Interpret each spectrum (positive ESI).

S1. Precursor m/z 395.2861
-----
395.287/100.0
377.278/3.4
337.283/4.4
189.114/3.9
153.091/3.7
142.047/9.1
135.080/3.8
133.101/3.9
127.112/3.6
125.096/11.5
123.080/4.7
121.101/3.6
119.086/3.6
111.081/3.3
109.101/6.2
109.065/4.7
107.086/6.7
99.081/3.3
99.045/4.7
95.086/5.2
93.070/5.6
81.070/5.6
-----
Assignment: Low-mass fragments fit 135.080 C9H11O+, 133.101 C10H13+, 127.112 C8H15O+, 125.096 C8H13O+, 123.080 C8H11O+, 121.101 C9H13+, 119.086 C9H11+, 111.081 C7H11O+, 109.101 C8H13+, 109.065 C7H9O+, 107.086 C8H11+, 99.081 C6H11O+, 99.045 C5H7O2+, 95.086 C7H11+, 93.070 C7H9+, 81.070 C6H9+. RT = 4.8 min

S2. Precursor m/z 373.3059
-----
373.305/11.2 (C20H41N2O4+ precursor)
255.251/21.7
254.248/100.0 (C16H32NO+)
-----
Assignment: Likely CCCCCCCCCCCCCC(=O)NCCN(CCO)CC(=O)O or a close isomer (C20H40N2O4, [M+H]+). Likely class: Carboxylic acids and derivatives. Estimated probability 0.81. RT = 4.8 min.
Candidates for C20H40N2O4 [M+H]+, with the chance of each: CCCCCCCCCCCCCC(=O)NCCN(CCO)CC(=O)O: 0.81; something else: 0.19

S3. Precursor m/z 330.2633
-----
312.254/20.2 (C18H34NO3+ (H2O lost))
295.226/14.7 (C18H31O3+ (H2O + NH3 lost))
294.279/28.1
277.216/23.4 (C18H29O2+ (2 H2O + NH3 lost))
227.200/35.0 (C14H27O2+)
173.117/25.0 (C9H17O3+)
155.107/13.2 (C9H15O2+)
148.988/100.0
130.086/9.9
125.096/13.1 (C8H13O+)
123.117/13.0 (C9H15+)
121.101/12.3 (C9H13+)
119.086/12.7 (C9H11+)
112.076/12.9
109.101/32.3 (C8H13+)
107.086/14.3 (C8H11+)
97.102/10.3 (C7H13+)
95.086/25.3 (C7H11+)
93.070/19.0 (C7H9+)
83.086/16.7 (C6H11+)
81.070/34.4 (C6H9+)
79.055/10.0 (C6H7+)
-----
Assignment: Ion formula C18H36NO4+; adduct and structure open. Estimated probability 1.00. RT = 4.8 min

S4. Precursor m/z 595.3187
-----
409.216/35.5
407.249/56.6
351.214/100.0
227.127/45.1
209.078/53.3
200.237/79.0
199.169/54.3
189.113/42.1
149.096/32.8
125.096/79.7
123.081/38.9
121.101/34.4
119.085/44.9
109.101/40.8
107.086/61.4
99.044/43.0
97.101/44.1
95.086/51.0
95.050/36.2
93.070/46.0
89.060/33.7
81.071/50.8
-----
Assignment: Low-mass fragments fit 149.096 C10H13O+, 125.096 C8H13O+, 123.081 C8H11O+, 121.101 C9H13+, 119.085 C9H11+, 109.101 C8H13+, 107.086 C8H11+, 99.044 C5H7O2+, 97.101 C7H13+, 95.086 C7H11+, 95.050 C6H7O+, 93.070 C7H9+, 89.060 C4H9O2+, 81.071 C6H9+. RT = 4.7 min

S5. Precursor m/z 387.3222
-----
285.261/22.7
284.258/100.0 (C17H34NO2+)
266.248/6.4 (C17H32NO+)
125.096/5.6 (C8H13O+)
111.081/4.9 (C7H11O+)
97.102/5.3 (C7H13+)
93.070/11.2 (C7H9+)
81.070/4.8 (C6H9+)
-----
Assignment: Ion C21H43N2O4+, likely [M+H]+ of C21H42N2O4; structure open. Likely class: Carboxylic acids and derivatives. Estimated probability 0.79. RT = 4.6 min.
Candidates for C21H42N2O4 [M+H]+, with the chance of each: CCCCCCCCCCCC(O)CC(=O)NCCC[N+](C)(C)CC(=O)[O-] (in silico): 0.07; C[N+](C)(CCCNC(=O)CCCCCCCCCCCCCO)CC(=O)[O-] (in silico): 0.03; something else: 0.90

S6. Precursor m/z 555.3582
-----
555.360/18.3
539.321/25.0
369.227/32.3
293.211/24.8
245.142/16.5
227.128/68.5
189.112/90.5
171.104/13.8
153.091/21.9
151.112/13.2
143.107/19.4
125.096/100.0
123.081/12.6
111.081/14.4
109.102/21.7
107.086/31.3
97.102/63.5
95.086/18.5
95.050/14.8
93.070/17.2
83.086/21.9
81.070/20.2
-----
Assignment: Low-mass fragments fit 151.112 C10H15O+, 143.107 C8H15O2+, 125.096 C8H13O+, 123.081 C8H11O+, 111.081 C7H11O+, 109.102 C8H13+, 107.086 C8H11+, 97.102 C7H13+, 95.086 C7H11+, 95.050 C6H7O+, 93.070 C7H9+, 83.086 C6H11+, 81.070 C6H9+. RT = 4.8 min

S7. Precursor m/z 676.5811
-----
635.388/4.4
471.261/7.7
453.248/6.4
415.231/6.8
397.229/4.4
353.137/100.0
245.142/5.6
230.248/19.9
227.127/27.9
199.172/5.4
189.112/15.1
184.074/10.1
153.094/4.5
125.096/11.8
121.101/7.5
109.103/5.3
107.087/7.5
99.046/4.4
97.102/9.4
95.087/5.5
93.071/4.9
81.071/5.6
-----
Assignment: Low-mass fragments fit 125.096 C8H13O+, 121.101 C9H13+, 97.102 C7H13+. RT = 4.9 min

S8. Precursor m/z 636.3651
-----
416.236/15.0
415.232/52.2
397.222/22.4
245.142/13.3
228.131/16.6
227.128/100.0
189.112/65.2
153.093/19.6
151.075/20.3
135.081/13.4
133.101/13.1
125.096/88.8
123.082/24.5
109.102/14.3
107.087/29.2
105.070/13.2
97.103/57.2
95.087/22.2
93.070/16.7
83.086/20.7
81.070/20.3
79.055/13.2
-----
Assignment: Low-mass fragments fit 135.081 C9H11O+, 133.101 C10H13+, 125.096 C8H13O+, 109.102 C8H13+, 105.070 C8H9+, 93.070 C7H9+, 83.086 C6H11+, 81.070 C6H9+, 79.055 C6H7+. RT = 4.8 min

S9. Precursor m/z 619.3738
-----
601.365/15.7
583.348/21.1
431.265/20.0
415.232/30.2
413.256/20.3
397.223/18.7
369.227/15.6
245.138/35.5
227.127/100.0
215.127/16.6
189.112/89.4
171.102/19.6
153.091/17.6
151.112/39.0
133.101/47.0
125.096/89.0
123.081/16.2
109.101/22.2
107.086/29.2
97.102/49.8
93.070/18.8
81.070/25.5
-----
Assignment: Losses from the precursor: H2O to 601.365. Low-mass fragments fit 171.102 C9H15O3+, 151.112 C10H15O+, 133.101 C10H13+, 125.096 C8H13O+, 123.081 C8H11O+, 109.101 C8H13+, 107.086 C8H11+, 97.102 C7H13+, 93.070 C7H9+, 81.070 C6H9+. RT = 4.6 min

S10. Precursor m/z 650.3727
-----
650.367/9.3
615.336/13.6 (C31H51O12+ (H2O + NH3 lost))
569.330/20.2 (C30H49O10+ (CH7NO3 lost))
445.243/39.9 (C22H37O9+)
427.232/34.1 (C22H35O8+)
415.232/28.4 (C21H35O8+)
399.237/20.2 (C21H35O7+)
397.222/22.0 (C21H33O7+)
335.182/17.1
245.138/17.9 (C12H21O5+)
228.131/14.8
227.127/100.0 (C12H19O4+)
189.112/64.5 (C9H17O4+)
173.117/18.6 (C9H17O3+)
171.101/15.2 (C9H15O3+)
155.106/10.7 (C9H15O2+)
153.091/10.4 (C9H13O2+)
125.096/52.6 (C8H13O+)
109.102/24.4 (C8H13+)
107.086/18.3 (C8H11+)
97.102/29.2 (C7H13+)
83.086/9.2 (C6H11+)
-----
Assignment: Best ion formula, uncertain: C31H56NO13+. RT = 4.7 min

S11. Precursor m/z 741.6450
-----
371.326/12.0 (C21H43N2O3+)
269.266/20.3
268.263/100.0 (C17H34NO+)
-----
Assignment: Best ion formula, uncertain: C42H85N4O6+. Estimated probability 0.81. RT = 4.9 min.
Candidates for C21H42N2O3 [2M+H]+, with the chance of each: Myristamidopropyl betaine, CCCCCCCCCCCCCC(=O)NCCC[N+](C)(C)CC(=O)[O-]: 0.30; something else: 0.70

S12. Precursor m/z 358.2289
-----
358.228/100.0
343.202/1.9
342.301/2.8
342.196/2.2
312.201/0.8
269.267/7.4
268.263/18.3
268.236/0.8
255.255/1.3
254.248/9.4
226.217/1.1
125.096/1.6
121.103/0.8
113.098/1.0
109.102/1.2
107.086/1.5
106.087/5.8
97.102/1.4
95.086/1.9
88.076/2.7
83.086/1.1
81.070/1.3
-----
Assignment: Low-mass fragments fit 125.096 C8H13O+, 109.102 C8H13+, 107.086 C8H11+, 106.087 C4H12NO2+, 97.102 C7H13+, 95.086 C7H11+, 88.076 C4H10NO+, 83.086 C6H11+, 81.070 C6H9+. RT = 4.8 min

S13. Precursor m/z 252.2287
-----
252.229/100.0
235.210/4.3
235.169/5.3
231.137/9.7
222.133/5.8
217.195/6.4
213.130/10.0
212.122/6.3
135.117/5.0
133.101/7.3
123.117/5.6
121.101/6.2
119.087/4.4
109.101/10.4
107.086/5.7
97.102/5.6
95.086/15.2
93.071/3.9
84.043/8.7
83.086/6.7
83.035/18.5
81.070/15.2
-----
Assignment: Not annotated. RT = 4.8 min

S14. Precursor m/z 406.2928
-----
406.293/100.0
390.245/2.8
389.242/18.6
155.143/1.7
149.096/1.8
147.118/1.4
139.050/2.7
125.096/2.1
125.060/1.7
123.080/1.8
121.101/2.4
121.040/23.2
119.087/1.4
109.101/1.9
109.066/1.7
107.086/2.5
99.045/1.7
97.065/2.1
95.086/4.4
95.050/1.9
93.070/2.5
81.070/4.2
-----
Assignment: Low-mass fragments fit 155.143 C10H19O+, 149.096 C10H13O+, 139.050 C6H7N2O2+, 125.096 C8H13O+, 125.060 C7H9O2+, 123.080 C8H11O+, 121.101 C9H13+, 109.101 C8H13+, 107.086 C8H11+, 99.045 C5H7O2+, 97.065 C6H9O+, 95.086 C7H11+, 95.050 C6H7O+, 93.070 C7H9+, 81.070 C6H9+. RT = 4.8 min

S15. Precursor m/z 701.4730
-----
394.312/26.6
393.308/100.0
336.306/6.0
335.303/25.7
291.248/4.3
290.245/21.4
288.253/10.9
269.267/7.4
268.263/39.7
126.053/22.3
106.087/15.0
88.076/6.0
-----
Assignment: Low-mass fragments fit 106.087 C4H12NO2+, 88.076 C4H10NO+. RT = 4.9 min

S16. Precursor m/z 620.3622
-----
586.330/7.1
585.326/15.3 (C30H49O11+ (H2O + NH3 lost))
568.320/6.9
567.316/17.1 (C30H47O10+ (2 H2O + NH3 lost))
549.305/6.9 (C30H45O9+ (H9NO3 lost))
416.236/16.0
415.232/55.4 (C21H35O8+)
398.225/12.5
397.222/45.6 (C21H33O7+)
379.211/7.8
245.138/11.9 (C12H21O5+)
230.248/9.1 (C14H32NO+)
228.131/15.1
227.128/100.0 (C12H19O4+)
190.115/6.6
189.112/59.8 (C9H17O4+)
171.101/12.0 (C9H15O3+)
153.091/17.5 (C9H13O2+)
125.096/51.6 (C8H13O+)
107.086/9.1 (C8H11+)
97.102/30.6 (C7H13+)
83.086/8.5 (C6H11+)
-----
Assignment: Best ion formula, uncertain: C30H54NO12+. RT = 4.9 min

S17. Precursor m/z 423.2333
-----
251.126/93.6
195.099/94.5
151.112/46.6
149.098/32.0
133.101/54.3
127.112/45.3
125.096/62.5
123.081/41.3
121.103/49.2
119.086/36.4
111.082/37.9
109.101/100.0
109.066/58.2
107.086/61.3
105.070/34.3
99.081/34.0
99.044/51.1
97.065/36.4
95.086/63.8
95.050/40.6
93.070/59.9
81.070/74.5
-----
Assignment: Low-mass fragments fit 151.112 C10H15O+, 133.101 C10H13+, 127.112 C8H15O+, 125.096 C8H13O+, 123.081 C8H11O+, 119.086 C9H11+, 109.101 C8H13+, 107.086 C8H11+, 105.070 C8H9+, 99.081 C6H11O+, 99.044 C5H7O2+, 97.065 C6H9O+, 95.086 C7H11+, 95.050 C6H7O+, 93.070 C7H9+, 81.070 C6H9+. RT = 4.8 min

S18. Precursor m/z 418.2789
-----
401.231/5.8
384.247/13.3
383.243/41.7 (C21H35O6+ (H2O + NH3 lost))
355.226/8.6
327.230/5.8
316.263/5.7
230.146/16.6
229.143/100.0 (C12H21O4+)
201.112/7.8 (C10H17O4+)
173.117/33.0 (C9H17O3+)
155.107/10.4 (C9H15O2+)
137.098/6.1
129.056/7.1
125.098/6.1
119.086/10.5 (C9H11+)
111.082/6.8
109.101/56.4 (C8H13+)
109.065/6.0 (C7H9O+)
107.086/7.5 (C8H11+)
95.086/9.9 (C7H11+)
93.071/7.7
81.071/8.8
-----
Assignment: Best ion formula, uncertain: C21H40NO7+. RT = 4.7 min

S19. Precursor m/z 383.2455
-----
383.249/42.3
366.300/11.3
364.285/7.6
189.112/9.1 (C9H17O4+)
175.099/7.4
173.117/27.5 (C9H17O3+)
155.107/14.2 (C9H15O2+)
137.096/8.9 (C9H13O+)
125.096/15.6 (C8H13O+)
119.087/12.2
111.081/13.3 (C7H11O+)
110.105/8.8
109.101/100.0 (C8H13+)
107.087/10.2
106.087/28.8
99.045/8.1 (C5H7O2+)
97.103/8.4
95.086/20.9 (C7H11+)
93.070/13.0 (C7H9+)
88.076/21.0
83.086/15.8 (C6H11+)
81.070/15.9 (C6H9+)
-----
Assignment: Best ion formula, uncertain: C21H35O6+. Estimated probability 0.73. RT = 4.7 min

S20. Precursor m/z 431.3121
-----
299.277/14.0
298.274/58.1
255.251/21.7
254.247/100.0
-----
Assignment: Formula candidates: C22H43N2O6+, score 0.24. RT = 4.7 min

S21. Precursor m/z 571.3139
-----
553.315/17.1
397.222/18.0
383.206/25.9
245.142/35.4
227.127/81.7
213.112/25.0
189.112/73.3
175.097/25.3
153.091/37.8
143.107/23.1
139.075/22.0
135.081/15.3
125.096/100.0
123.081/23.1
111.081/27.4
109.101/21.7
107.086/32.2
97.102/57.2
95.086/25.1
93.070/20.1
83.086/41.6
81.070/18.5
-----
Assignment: Low-mass fragments fit 143.107 C8H15O2+, 135.081 C9H11O+, 125.096 C8H13O+, 123.081 C8H11O+, 111.081 C7H11O+, 109.101 C8H13+, 107.086 C8H11+, 97.102 C7H13+, 95.086 C7H11+, 93.070 C7H9+, 83.086 C6H11+, 81.070 C6H9+. RT = 4.8 min

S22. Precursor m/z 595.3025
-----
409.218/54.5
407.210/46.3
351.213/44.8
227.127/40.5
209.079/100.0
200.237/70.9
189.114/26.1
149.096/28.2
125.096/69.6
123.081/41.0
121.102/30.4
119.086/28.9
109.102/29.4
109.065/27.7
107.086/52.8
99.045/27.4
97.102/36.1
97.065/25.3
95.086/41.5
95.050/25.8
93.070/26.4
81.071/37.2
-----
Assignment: Low-mass fragments fit 149.096 C10H13O+, 125.096 C8H13O+, 123.081 C8H11O+, 121.102 C9H13+, 119.086 C9H11+, 109.102 C8H13+, 109.065 C7H9O+, 107.086 C8H11+, 99.045 C5H7O2+, 97.102 C7H13+, 97.065 C6H9O+, 95.086 C7H11+, 95.050 C6H7O+, 93.070 C7H9+, 81.071 C6H9+. RT = 4.7 min

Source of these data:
Source: Homo sapiens
MS platform: Q Exactive
Preparation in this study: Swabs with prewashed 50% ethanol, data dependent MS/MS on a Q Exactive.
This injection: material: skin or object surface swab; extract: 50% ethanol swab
Dataset: MS Group 4 Person 4.1 through 4.4
